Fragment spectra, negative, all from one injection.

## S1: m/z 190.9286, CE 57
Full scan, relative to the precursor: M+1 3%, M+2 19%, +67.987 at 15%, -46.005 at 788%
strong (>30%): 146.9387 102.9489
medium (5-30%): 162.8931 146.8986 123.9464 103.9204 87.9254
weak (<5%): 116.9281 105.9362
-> Reads as inorganic or metal-containing ion. Retention time: 8.1 min.

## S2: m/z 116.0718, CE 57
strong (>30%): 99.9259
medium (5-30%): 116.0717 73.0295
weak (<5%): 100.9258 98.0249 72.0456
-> Composition C5H10NO2-; not identified further. Some main peaks are unassigned, so the spectrum may be mixed. The spectrum may be mixed. Retention time: 8.1 min.

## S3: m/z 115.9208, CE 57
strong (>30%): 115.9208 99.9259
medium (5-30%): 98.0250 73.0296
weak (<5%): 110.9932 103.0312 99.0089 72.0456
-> Formula: undetermined. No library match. Retention time: 8.1 min.

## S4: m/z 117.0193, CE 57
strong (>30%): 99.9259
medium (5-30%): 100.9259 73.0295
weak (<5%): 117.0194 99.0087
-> Composition C4H5O4-; not identified further. The spectrum may be mixed. Retention time: 8.1 min.

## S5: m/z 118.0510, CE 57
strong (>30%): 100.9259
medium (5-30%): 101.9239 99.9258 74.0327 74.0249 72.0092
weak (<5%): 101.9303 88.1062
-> Composition C4H8NO3-; not identified further. This scan alone may not settle the call. The spectrum may be mixed. Retention time: 8.1 min.

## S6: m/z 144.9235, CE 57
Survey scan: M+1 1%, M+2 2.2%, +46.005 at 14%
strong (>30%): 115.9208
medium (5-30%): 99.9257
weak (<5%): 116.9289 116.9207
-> Reads as inorganic or metal-containing ion. Retention time: 8.1 min.

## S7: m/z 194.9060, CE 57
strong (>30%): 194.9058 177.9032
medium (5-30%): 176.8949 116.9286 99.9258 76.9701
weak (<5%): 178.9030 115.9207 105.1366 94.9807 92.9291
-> Reads as inorganic or metal-containing ion. Retention time: 8.1 min.

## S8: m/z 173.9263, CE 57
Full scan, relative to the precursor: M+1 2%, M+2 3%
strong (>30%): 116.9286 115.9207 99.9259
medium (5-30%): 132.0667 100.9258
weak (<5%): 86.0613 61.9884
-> Reads as metal adduct ion. Retention time: 8.1 min.

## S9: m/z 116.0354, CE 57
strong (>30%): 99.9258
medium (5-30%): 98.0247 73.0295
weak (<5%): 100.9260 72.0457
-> Composition C4H6NO3-; not identified further. Some main peaks are unassigned, so the spectrum may be mixed. The spectrum may be mixed. Retention time: 8.1 min.

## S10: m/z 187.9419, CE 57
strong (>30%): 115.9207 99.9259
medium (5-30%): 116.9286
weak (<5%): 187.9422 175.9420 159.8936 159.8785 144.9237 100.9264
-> Reads as inorganic or metal-containing ion. Retention time: 8.1 min.

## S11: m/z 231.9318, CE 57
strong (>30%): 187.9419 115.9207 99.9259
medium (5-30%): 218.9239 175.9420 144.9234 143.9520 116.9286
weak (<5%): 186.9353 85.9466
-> Reads as inorganic or metal-containing ion. Retention time: 8.2 min.

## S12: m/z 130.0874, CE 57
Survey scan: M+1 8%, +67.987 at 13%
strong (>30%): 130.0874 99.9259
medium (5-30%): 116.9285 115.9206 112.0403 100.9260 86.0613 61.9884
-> Tentative composition C6H12NO2-. May be an in-source fragment. Retention time: 8.2 min.

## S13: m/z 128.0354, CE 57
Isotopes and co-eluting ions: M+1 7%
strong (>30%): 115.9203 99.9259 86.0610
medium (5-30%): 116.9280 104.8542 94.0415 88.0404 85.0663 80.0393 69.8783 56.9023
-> Composition C5H6NO3-; not identified further. This scan alone may not settle the call. Some main peaks are unassigned, so the spectrum may be mixed. Retention time: 8.2 min.

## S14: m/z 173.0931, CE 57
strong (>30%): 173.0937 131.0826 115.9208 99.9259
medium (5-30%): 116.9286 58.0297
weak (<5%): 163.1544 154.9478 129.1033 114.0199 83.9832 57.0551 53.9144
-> Composition C7H13N2O3-; not identified further. Some main peaks are unassigned, so the spectrum may be mixed. Retention time: 8.2 min.

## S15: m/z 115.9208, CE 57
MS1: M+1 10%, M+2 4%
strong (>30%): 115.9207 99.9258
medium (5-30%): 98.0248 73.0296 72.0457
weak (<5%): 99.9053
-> Formula: undetermined. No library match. Retention time: 8.2 min.

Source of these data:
Species named by the depositors: Eggerthella lenta
MS platform: Thermo Q Exactive HF hybrid Orbitrap
Sample: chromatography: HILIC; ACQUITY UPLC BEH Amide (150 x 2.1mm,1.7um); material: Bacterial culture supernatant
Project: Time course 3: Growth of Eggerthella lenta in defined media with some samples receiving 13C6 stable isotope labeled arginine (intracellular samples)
